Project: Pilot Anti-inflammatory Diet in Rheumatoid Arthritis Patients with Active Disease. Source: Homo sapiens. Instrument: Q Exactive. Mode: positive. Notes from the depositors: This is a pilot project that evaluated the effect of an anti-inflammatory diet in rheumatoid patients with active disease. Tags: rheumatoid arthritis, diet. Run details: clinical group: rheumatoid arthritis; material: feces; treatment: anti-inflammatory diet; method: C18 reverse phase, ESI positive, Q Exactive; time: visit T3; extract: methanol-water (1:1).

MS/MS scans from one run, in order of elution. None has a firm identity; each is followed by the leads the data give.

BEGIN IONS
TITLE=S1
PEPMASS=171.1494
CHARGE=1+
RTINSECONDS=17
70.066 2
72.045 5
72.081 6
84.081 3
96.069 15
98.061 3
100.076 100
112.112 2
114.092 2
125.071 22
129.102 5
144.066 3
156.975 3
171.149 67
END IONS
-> Ion C9H19N2O+, likely [M+H]+ of C9H18N2O; structure open. Estimated probability 0.72.
Fragment ions: 72.045 = C3H6NO+ (C6H13N lost); 72.081 = C4H10N+ (C5H9NO lost); 100.076 = C5H10NO+ (C4H9N lost); 129.102 = C6H13N2O+ (C3H6 lost); 171.149 = C9H19N2O+ (precursor)
Chance of each structure for C9H18N2O [M+H]+: N-(3-pyrrolidin-1-ylpropyl)acetamide, CC(=O)NCCCN1CCCC1 (in silico) (0.11); none of these (0.89)

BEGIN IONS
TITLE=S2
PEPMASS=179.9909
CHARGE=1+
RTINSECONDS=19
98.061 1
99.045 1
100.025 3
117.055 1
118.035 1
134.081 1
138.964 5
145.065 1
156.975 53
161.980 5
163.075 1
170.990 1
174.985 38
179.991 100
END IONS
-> Likely inorganic or metal-containing ion. Estimated probability 0.80.

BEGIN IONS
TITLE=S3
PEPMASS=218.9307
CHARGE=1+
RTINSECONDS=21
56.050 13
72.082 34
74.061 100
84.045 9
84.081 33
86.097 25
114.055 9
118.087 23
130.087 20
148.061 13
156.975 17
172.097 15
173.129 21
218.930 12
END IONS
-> Unassigned.
